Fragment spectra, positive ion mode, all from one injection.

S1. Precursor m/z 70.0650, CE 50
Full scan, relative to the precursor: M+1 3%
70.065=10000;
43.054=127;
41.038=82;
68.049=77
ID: The ion is C4H8N+. RT = 10.7 min.
Peaks:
- 70.065 precursor
- 43.054 C3H7+
- 41.038 C3H5+

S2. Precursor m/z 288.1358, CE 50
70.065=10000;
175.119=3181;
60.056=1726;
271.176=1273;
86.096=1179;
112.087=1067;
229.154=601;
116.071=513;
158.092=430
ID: By mass alone: 116.071 C5H10NO2+, 112.087 C5H10N3+, 86.096 C5H12N+, 70.065 C4H8N+. Possible markers: 70.065 (proline immonium). No formula scored well. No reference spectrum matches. The spectrum may be mixed. RT = 10.7 min

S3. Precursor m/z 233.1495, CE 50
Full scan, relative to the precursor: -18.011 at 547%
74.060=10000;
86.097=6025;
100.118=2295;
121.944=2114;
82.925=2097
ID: Ion C10H21N2O4+, likely [M+H]+ of C10H20N2O4; structure open. Likely class: Carboxylic acids and derivatives. RT = 10.7 min.
Peaks:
- 86.097 C5H12N+
- 74.060 C3H8NO+

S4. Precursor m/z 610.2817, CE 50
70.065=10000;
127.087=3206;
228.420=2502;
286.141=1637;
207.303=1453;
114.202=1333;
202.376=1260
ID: [M+H]+ of C26H39N7O10; a weak lead is NCC(=O)N1CCCC1C(=O)N1CC(O)CC1C(=O)NCC(=O)N1CCCC1C(=O)N1CC(O)CC1C(=O)NCC(=O)O or something close to it. Likely class: Carboxylic acids and derivatives. This scan alone may not settle the call. RT = 10.7 min.
Ranked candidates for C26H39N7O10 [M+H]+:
- NCC(=O)N1CCCC1C(=O)N1CC(O)CC1C(=O)NCC(=O)N1CCCC1C(=O)N1CC(O)CC1C(=O)NCC(=O)O, p=0.50
- other, p=0.50
Peaks:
- 286.141 C13H16N7O+
- 127.087 C6H11N2O+
- 70.065 C4H8N+

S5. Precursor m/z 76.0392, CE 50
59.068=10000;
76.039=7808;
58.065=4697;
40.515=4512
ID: Best ion formula, uncertain: C2H6NO2+. Some main peaks are unassigned, so the spectrum may be mixed. RT = 10.7 min

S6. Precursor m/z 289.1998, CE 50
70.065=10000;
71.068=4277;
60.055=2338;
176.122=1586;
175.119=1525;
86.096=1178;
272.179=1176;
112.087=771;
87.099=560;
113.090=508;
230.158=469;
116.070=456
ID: By mass alone: 112.087 C5H10N3+, 86.096 C5H12N+, 70.065 C4H8N+. Possible markers: 70.065 (proline immonium). No formula scored well. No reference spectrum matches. The spectrum may be mixed. RT = 10.7 min

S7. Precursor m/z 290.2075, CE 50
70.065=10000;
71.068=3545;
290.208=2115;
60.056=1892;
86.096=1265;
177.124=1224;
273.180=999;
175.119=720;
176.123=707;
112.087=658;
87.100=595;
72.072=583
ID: By mass alone: 112.087 C5H10N3+, 86.096 C5H12N+, 70.065 C4H8N+. Possible markers: 70.065 (proline immonium). No formula scored well. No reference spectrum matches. The spectrum may be mixed. RT = 10.7 min

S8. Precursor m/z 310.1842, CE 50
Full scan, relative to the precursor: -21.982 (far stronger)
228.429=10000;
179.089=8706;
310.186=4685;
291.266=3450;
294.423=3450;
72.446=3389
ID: The ion is C12H25N5NaO3+. This scan alone may not settle the call. Some main peaks are unassigned, so the spectrum may be mixed. RT = 10.7 min

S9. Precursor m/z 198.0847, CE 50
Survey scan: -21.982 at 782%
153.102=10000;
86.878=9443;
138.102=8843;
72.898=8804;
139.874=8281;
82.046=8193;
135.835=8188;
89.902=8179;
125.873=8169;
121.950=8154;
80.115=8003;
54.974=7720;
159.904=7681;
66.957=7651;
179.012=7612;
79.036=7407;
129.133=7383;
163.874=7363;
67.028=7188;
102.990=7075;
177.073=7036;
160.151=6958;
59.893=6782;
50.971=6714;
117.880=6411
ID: The ion is C6H13N3NaO3+. This ion alone may not settle the call. Some main peaks are unassigned, so the spectrum may be mixed. RT = 10.8 min

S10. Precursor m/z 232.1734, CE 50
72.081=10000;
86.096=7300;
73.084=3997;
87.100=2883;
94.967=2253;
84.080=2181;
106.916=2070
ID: [M+H]+ of C11H22N2O3; a weak lead is ValylIsoleucine, CCC(C)C(NC(=O)C(N)C(C)C)C(=O)O or something close to it. Likely class: Carboxylic acids and derivatives. The selected precursor is its M+1 isotope peak. RT = 10.8 min

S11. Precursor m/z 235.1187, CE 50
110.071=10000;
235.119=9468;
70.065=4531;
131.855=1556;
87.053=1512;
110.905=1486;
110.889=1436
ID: Tentatively Cyclo(his-pro), O=C1C(Cc2cnc[nH]2)N=C(O)C2CCCN12 (C11H14N4O2, [M+H]+). Likely class: Carboxylic acids and derivatives. RT = 10.8 min.
Ranked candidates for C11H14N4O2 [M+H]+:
- Cyclo(his-pro), O=C1C(Cc2cnc[nH]2)N=C(O)C2CCCN12, p=0.69
- other, p=0.31
Peaks:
- 235.119 precursor
- 110.071 C5H8N3+
- 70.065 C4H8N+

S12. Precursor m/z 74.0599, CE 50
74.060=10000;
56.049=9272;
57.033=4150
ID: Ion C3H8NO+, likely [M+H]+ of C3H7NO; structure open. RT = 10.8 min.
Ranked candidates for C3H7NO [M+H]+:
- 2-aminoprop-2-en-1-ol, C=C(N)CO, p=0.28
- Propanamide, CCC(N)=O, p=0.13
- Aminoacetone, CC(=O)CN, p=0.08
- N-Methylacetamide, CNC(C)=O, p=0.08
- other, p=0.43
Peaks:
- 74.060 precursor
- 57.033 C3H5O+
- 56.049 C3H6N+

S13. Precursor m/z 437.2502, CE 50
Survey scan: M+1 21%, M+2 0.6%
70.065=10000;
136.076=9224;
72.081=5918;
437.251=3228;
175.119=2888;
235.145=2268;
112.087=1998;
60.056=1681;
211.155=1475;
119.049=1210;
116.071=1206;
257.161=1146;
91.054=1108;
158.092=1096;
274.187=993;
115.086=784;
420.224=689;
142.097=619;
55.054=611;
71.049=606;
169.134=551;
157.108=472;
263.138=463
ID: [M+H]+ of C20H32N6O5; a weak lead is Tyr-Val-Arg, CC(C)C(NC(=O)C(N)Cc1ccc(O)cc1)C(=O)NC(CCCN=C(N)N)C(=O)O or something close to it. Likely class: Polypeptides. RT = 10.8 min.
Ranked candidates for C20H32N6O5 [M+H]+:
- Tyr-Val-Arg, CC(C)C(NC(=O)C(N)Cc1ccc(O)cc1)C(=O)NC(CCCN=C(N)N)C(=O)O, p=0.24
- other, p=0.76
Peaks:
- 437.251 precursor
- 420.224 C20H30N5O5+
- 274.187 C11H24N5O3+
- 263.138 C14H19N2O3+
- 257.161 C11H21N4O3+
- 235.145 C13H19N2O2+
- 211.155 C10H19N4O+
- 175.119 C6H15N4O2+
- 169.134 C9H17N2O+
- 158.092 C6H12N3O2+
- 157.108 C6H13N4O+
- 142.097 C6H12N3O+
- 136.076 C8H10NO+
- 119.049 C8H7O+
- 116.071 C5H10NO2+
- 115.086 C5H11N2O+
- 112.087 C5H10N3+
- 91.054 C7H7+
- 72.081 C4H10N+
- 71.049 C4H7O+
- 70.065 C4H8N+
- 55.054 C4H7+

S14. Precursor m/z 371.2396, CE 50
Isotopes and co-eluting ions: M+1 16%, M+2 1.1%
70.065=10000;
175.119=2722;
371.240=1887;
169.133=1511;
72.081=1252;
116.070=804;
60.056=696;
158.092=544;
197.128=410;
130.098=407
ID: [M+H]+ of C16H30N6O4; a weak lead is prolylvalylarginine, CC(C)C(NC(=O)C1CCCN1)C(=O)NC(CCCN=C(N)N)C(=O)O or something close to it. Likely class: Polypeptides. RT = 10.8 min.
Ranked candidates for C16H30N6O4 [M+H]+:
- prolylvalylarginine, CC(C)C(NC(=O)C1CCCN1)C(=O)NC(CCCN=C(N)N)C(=O)O, p=0.66
- other, p=0.34
Peaks:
- 371.240 precursor
- 197.128 C10H17N2O2+
- 175.119 C6H15N4O2+
- 169.133 C9H17N2O+
- 158.092 C6H12N3O2+
- 130.098 C5H12N3O+
- 116.070 C5H10NO2+
- 72.081 C4H10N+
- 70.065 C4H8N+

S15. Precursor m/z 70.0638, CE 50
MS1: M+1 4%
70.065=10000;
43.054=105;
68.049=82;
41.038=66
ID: Best ion formula, uncertain: C4H8N+. RT = 10.8 min.
Peaks:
- 70.065 precursor
- 43.054 C3H7+
- 41.038 C3H5+

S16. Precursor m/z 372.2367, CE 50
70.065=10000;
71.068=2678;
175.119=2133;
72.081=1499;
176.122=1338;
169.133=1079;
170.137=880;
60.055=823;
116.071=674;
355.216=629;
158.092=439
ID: By mass alone: 169.133 C9H17N2O+, 116.071 C5H10NO2+, 72.081 C4H10N+, 70.065 C4H8N+. Possible markers: 70.065 (proline immonium). No formula scored well. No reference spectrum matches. The spectrum may be mixed. RT = 10.8 min

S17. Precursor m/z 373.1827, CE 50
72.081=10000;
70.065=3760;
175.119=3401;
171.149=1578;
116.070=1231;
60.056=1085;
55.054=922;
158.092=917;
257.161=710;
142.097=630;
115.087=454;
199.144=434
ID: Ranked ion formulas (unconfirmed): C14H25N6O6+ (93% of fragment height). The first would be C14H24N6O6 as [M+H]+. Under C14H25N6O6+: fragment formulas: 257.161 C11H21N4O3+, 199.144 C10H19N2O2+, 175.119 C6H15N4O2+, 171.149 C9H19N2O+, 158.092 C6H12N3O2+, 142.097 C6H12N3O+, 116.070 C5H10NO2+, 115.087 C5H11N2O+, 72.081 C4H10N+, 70.065 C4H8N+, 55.054 C4H7+. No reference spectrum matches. The spectrum may be mixed. RT = 10.8 min

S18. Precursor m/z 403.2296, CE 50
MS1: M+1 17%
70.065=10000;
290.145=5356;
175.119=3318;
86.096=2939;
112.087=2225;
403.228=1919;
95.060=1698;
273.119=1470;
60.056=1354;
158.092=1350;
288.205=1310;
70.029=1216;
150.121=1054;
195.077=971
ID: [M+H]+ of C16H30N6O6; a weak lead is leucylaspartylarginine, CC(C)CC(N)C(=O)NC(CC(=O)O)C(=O)NC(CCCN=C(N)N)C(=O)O or something close to it. Likely class: Polypeptides. RT = 10.8 min.
Peaks:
- 403.228 precursor
- 290.145 C10H20N5O5+
- 273.119 C10H17N4O5+
- 175.119 C6H15N4O2+
- 158.092 C6H12N3O2+
- 112.087 C5H10N3+
- 95.060 C5H7N2+
- 86.096 C5H12N+
- 70.065 C4H8N+
- 70.029 C3H4NO+

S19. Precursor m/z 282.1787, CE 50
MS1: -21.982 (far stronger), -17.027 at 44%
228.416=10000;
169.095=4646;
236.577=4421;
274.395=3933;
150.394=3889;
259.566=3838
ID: The ion is C12H25N3NaO3+. This scan alone may not settle the call. Some main peaks are unassigned, so the spectrum may be mixed. RT = 10.8 min

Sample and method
Organism: Escherichia coli
Mass spectrometer: Thermo Orbitrap Exploris 240
Sample metadata: strain: clinical isolate; material: culture supernatant; dose: 4x MIC; time: 4 h
Data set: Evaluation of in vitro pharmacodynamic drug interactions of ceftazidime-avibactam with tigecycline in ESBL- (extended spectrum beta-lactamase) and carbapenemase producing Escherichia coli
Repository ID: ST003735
